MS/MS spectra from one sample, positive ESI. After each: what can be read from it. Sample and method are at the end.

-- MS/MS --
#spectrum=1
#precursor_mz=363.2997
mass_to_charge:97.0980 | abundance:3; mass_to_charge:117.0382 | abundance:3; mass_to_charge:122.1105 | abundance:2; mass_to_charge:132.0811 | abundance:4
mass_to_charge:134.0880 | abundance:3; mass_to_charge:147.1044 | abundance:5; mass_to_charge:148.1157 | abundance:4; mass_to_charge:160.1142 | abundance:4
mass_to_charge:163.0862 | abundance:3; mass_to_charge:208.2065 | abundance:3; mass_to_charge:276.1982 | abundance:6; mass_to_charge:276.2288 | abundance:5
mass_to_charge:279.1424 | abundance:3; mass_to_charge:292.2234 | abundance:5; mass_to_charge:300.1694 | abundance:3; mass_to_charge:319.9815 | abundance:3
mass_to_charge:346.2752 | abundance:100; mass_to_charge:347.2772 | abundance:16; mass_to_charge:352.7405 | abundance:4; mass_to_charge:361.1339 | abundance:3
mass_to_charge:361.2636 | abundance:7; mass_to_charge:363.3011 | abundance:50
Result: Best ion formula, uncertain: C22H39N2O2+. This scan alone may not settle the call. Retention time: 4.9 min.
Annotated peaks: m/z 363.3011 precursor | m/z 346.2752 C22H36NO2+ (loss of NH3) | m/z 132.0811 C9H10N+

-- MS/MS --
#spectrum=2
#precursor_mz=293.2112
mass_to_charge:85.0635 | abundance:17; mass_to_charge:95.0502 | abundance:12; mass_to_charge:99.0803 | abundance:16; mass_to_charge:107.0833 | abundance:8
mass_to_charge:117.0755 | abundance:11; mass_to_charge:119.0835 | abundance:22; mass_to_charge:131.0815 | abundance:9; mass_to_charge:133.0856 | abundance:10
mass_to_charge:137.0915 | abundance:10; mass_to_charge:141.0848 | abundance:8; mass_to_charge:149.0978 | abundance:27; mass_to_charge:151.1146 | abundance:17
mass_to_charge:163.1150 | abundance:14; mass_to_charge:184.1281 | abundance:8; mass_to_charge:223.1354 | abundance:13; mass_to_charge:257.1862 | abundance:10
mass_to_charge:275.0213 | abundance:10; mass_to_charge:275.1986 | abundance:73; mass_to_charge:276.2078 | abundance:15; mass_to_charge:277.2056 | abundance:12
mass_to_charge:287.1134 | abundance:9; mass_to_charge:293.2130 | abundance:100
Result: Low-mass fragments fit 133.0856 C6H13O3+, 99.0803 C6H11O+. Retention time: 5.0 min.

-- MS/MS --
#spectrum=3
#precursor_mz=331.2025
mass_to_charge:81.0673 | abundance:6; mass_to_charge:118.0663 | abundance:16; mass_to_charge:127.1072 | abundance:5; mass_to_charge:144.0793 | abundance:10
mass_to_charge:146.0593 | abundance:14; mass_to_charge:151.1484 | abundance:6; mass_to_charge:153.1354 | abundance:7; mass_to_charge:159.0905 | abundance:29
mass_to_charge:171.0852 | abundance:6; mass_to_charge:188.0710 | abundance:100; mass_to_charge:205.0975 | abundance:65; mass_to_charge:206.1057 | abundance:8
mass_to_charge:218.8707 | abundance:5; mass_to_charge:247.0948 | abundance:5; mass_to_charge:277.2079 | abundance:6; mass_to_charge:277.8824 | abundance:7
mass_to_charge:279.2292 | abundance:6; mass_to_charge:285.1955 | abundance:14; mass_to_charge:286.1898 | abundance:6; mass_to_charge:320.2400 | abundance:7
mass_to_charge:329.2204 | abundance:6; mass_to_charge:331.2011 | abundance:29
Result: Mass differences fit CH2O2 to 285.1955. Candidate ion formulas, none certain: C19H27N2O3+ (40% of fragment height). If right, neutral C19H26N2O3, [M+H]+. If C19H27N2O3+: fragments: 285.1955 C18H25N2O+, 205.0975 C11H13N2O2+, 188.0710 C11H10NO2+, 151.1484 C11H19+, 146.0593 C9H8NO+. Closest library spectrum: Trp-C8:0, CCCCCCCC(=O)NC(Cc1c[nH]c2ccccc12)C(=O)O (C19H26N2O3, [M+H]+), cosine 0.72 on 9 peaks; too weak to name it. Retention time: 5.0 min.

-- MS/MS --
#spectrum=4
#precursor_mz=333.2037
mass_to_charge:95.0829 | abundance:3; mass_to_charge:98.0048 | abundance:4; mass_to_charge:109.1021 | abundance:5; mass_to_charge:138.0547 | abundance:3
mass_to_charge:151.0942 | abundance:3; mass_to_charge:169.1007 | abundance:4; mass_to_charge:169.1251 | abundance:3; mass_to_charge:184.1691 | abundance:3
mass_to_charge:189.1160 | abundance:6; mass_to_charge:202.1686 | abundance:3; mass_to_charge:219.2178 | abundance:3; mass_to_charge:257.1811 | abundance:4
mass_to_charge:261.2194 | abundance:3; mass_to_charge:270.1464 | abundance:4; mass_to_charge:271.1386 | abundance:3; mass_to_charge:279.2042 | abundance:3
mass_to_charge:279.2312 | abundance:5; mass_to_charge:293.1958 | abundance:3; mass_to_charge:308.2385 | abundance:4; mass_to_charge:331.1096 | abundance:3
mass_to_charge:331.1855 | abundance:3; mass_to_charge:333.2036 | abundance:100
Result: Best ion formula, uncertain: C18H30NaO4+. This ion alone may not settle the call. Retention time: 5.6 min.

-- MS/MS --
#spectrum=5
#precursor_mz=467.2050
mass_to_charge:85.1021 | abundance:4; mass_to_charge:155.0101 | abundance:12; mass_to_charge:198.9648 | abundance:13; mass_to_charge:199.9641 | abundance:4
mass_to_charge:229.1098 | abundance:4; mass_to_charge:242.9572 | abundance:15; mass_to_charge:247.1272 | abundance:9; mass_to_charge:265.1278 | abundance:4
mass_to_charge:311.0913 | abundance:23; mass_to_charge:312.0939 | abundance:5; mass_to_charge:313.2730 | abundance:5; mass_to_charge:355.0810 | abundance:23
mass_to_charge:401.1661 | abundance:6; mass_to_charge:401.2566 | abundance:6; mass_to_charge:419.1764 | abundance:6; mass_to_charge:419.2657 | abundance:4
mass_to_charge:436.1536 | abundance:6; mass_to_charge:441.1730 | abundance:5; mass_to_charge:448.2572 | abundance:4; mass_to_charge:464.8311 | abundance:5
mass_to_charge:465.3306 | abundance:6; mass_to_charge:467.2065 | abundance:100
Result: Best ion formula, uncertain: C25H32NaO7+. Retention time: 5.6 min.

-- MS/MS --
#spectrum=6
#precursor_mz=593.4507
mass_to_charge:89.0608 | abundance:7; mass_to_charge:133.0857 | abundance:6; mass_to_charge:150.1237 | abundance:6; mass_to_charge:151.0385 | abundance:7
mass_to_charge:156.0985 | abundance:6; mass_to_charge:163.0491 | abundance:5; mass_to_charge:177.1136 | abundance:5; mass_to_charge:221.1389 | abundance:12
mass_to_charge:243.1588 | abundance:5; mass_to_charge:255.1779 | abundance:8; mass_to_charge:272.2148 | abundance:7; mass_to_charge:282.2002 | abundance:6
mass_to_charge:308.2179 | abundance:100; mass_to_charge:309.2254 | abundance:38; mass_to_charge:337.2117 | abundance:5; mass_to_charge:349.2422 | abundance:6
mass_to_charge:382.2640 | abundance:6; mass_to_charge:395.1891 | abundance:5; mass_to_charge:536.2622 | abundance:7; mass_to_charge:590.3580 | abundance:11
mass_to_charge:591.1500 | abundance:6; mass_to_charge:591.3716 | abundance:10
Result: Tentatively 2-(decanoylamino)hexanoic acid, CCCCCCCCCC(=O)NC(CCCC)C(=O)O or a related isomer (C16H31NO3, [2M+Na]+). Likely class: Carboxylic acids and derivatives. This ion alone may not settle the call. Retention time: 5.8 min.
Annotated peaks: m/z 243.1588 C13H23O4+ | m/z 163.0491 C8H7N2O2+ | m/z 156.0985 C6H15NNaO2+ | m/z 151.0385 C8H7O3+

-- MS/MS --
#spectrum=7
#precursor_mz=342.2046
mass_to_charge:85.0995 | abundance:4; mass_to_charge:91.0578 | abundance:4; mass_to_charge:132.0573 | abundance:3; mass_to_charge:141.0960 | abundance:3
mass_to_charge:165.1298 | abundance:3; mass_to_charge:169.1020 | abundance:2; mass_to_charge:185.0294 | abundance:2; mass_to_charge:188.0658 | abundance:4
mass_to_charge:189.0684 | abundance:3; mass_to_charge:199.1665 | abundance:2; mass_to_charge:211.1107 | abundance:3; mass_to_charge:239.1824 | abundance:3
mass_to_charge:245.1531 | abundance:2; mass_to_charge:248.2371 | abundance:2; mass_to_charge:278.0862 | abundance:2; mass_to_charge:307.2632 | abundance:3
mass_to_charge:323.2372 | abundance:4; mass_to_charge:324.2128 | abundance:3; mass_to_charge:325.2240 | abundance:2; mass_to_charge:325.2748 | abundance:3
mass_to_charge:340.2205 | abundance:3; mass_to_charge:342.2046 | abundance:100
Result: Ion formula C19H29NNaO3+; adduct and structure open. This ion alone may not settle the call. Retention time: 5.8 min.

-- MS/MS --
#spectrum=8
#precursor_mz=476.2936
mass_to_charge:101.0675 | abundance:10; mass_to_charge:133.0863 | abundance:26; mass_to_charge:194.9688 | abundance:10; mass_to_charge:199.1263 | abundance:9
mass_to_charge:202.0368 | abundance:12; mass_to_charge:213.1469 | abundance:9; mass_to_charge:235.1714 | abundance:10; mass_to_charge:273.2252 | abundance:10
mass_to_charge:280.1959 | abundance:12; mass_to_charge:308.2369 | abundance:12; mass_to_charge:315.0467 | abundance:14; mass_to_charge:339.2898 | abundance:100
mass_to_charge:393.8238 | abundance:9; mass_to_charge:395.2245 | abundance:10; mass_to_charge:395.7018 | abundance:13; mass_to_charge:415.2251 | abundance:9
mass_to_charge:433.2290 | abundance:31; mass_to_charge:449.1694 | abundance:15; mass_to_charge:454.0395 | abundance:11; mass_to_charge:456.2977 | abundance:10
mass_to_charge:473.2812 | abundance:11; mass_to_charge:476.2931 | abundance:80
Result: Low-mass fragments fit 133.0863 C6H13O3+. Retention time: 5.9 min.

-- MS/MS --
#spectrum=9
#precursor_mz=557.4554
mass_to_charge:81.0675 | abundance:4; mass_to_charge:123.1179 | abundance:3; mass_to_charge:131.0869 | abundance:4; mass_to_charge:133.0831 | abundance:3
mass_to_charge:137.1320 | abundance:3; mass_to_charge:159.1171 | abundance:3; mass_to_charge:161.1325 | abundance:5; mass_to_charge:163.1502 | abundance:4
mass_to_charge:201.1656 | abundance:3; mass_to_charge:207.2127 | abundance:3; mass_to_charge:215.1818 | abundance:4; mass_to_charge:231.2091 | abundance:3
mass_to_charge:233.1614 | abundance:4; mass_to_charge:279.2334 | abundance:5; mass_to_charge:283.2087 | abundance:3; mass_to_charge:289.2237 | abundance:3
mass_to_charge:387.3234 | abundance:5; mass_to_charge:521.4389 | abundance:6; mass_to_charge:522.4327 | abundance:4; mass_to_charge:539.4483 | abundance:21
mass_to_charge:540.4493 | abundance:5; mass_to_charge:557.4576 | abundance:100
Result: Best ion formula, uncertain: C36H61O4+. This scan alone may not settle the call. Retention time: 6.0 min.

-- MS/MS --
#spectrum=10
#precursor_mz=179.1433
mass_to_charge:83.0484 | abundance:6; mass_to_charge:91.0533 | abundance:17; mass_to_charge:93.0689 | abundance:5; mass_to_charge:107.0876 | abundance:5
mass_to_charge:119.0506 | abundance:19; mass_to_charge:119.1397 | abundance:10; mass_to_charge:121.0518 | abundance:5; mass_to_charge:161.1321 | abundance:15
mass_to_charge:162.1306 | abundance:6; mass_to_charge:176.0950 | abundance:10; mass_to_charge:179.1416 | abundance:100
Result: C12H19O+; most likely C12H18O as [M+H]+. No structure assigned. Retention time: 6.1 min.

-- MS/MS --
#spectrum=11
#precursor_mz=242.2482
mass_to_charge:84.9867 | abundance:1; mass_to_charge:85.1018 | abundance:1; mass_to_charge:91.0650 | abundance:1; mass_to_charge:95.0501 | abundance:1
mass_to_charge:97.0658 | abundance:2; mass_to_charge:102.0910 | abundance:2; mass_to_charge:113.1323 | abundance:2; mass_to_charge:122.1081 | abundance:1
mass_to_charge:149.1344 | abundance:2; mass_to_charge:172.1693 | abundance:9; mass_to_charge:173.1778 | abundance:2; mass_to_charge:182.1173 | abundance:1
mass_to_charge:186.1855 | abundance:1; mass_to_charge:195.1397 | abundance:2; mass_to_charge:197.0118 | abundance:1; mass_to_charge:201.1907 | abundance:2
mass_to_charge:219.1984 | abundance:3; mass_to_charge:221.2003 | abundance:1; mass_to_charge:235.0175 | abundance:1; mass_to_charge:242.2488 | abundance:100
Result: C15H32NO+; most likely C15H31NO as [M+H]+. No structure assigned. Retention time: 6.4 min.

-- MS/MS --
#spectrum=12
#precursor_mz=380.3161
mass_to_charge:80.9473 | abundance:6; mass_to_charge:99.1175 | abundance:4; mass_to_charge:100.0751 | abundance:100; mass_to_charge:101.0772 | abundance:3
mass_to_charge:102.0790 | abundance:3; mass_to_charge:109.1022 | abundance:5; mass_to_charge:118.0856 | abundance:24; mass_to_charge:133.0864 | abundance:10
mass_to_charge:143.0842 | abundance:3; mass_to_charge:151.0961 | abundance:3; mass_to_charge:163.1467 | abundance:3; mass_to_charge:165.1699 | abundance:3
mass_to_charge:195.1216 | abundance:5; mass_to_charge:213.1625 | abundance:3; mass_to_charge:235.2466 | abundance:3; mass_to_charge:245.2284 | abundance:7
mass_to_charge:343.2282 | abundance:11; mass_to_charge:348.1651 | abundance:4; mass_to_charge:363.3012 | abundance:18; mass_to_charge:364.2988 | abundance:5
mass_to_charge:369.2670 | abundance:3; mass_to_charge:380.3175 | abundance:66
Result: C23H42NO3+; most likely C23H41NO3 as [M+H]+. No structure assigned. Retention time: 6.7 min.
Annotated peaks: m/z 380.3175 precursor | m/z 118.0856 C5H12NO2+ | m/z 100.0751 C5H10NO+

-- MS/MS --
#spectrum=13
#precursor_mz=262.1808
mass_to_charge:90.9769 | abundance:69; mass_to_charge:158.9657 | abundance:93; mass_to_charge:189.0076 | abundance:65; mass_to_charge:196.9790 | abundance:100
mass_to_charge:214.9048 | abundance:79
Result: Best ion formula, uncertain: C16H24NO2+. Retention time: 10.2 min.

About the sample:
Species: Homo sapiens
Mass spectrometer: maXis impact HD
Study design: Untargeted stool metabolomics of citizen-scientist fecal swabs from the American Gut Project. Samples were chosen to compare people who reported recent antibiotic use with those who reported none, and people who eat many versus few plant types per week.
Material: stool (fecal swab)
Extract: 90% ethanol-water
Method: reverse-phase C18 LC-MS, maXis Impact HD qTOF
Title: American Gut Phase 1 - Metabolomics
